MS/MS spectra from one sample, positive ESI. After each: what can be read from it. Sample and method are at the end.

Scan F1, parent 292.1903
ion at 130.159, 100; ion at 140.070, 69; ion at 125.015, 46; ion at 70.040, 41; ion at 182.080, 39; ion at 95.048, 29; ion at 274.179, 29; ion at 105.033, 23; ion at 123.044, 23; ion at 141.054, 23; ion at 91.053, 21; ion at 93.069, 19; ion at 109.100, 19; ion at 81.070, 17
Ion C17H26NO3+, likely [M+H]+ of C17H25NO3; structure open. RT 8.5 min.
Peaks:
  81.070: C6H9+
  91.053: C7H7+
  93.069: C7H9+
  95.048: C6H7O+
  105.033: C7H5O+
  109.100: C8H13+
  123.044: C7H7O2+
  130.159: C8H20N+
  140.070: C7H10NO2+
  141.054: C7H9O3+
  182.080: C9H12NO3+
  274.179: C17H24NO2+ (loss of H2O)

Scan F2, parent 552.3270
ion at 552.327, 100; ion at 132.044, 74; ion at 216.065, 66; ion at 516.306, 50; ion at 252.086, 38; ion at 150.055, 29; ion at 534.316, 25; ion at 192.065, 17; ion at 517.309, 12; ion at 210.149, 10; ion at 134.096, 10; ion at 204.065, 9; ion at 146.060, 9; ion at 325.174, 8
Neutral losses: H2O to 534.316, 2 H2O to 516.306. Fragments with one fitting formula: 134.096 C9H12N+. Formula candidates: C28H46N3O8+, score 0.37; C31H47NNaO6+, score 0.18. RT 8.5 min.

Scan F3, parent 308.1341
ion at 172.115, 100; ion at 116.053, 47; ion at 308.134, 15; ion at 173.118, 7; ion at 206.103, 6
Formula candidates: C13H26NO3S2+, score 0.20. RT 8.5 min.

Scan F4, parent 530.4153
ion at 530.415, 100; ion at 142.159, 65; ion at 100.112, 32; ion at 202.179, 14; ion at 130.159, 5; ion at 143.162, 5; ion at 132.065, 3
Formula candidates: C33H56NO4+, score 0.75; C28H56N3O6+, score 0.17. Assuming C33H56NO4+: fragment formulas: 202.179 C11H24NO2+, 142.159 C9H20N+, 132.065 C5H10NO3+, 130.159 C8H20N+, 100.112 C6H14N+. RT 8.5 min.

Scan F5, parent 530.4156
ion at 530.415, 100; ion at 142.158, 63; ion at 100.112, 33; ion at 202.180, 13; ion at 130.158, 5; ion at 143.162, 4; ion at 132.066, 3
Formula candidates: C33H56NO4+, score 0.76; C28H56N3O6+, score 0.13. Assuming C33H56NO4+: peaks explained: 202.180 C11H24NO2+, 142.158 C9H20N+, 132.066 C5H10NO3+, 130.158 C8H20N+, 100.112 C6H14N+. RT 8.5 min.

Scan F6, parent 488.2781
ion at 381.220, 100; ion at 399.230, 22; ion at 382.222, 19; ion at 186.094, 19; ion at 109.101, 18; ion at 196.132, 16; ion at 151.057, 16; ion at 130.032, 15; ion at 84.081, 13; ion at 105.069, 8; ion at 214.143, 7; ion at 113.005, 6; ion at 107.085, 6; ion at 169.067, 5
Fragments with one fitting formula: 109.101 C8H13+, 107.085 C8H11+, 105.069 C8H9+, 84.081 C5H10N+. Formula candidates: C23H42N3O6S+, score 0.30. RT 8.5 min.

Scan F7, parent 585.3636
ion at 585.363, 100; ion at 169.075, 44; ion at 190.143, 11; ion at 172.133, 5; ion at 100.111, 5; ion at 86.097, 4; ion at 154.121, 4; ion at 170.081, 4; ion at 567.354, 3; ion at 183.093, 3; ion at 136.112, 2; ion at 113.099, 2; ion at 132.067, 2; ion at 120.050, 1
Fragments with one fitting formula: 100.111 C6H14N+, 86.097 C5H12N+. RT 8.6 min.

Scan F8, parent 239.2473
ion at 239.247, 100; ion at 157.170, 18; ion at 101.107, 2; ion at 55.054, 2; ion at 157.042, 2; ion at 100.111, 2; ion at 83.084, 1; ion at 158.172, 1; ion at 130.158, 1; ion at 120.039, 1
Ion C15H31N2+, likely [M+H]+ of C15H30N2; structure open. Likely class: Organonitrogen compounds. RT 8.6 min.
Peaks:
  55.054: C4H7+
  83.084: C6H11+
  100.111: C6H14N+
  101.107: C5H13N2+
  130.158: C8H20N+
  157.170: C9H21N2+ (loss of C6H10)
  239.247: C15H31N2+ precursor
Possible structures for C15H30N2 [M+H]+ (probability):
  CCCCN(C=NC1CCCCC1)CCCC (in silico) 18%
  something else 82%

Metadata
Source: Streptomyces sp. BRA-346
Mass spectrometer: ESI-qQTOF Impact II
Medium: A1 medium
Treatment: procaine
Dose: 100 uM
Study: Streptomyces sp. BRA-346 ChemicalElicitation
Keywords: Marine Bacteria, Chemical Elicitation, Epoxyketone peptides, Proteasome inhibitors, Metabolomics, NP3_MS_Workflow
Repository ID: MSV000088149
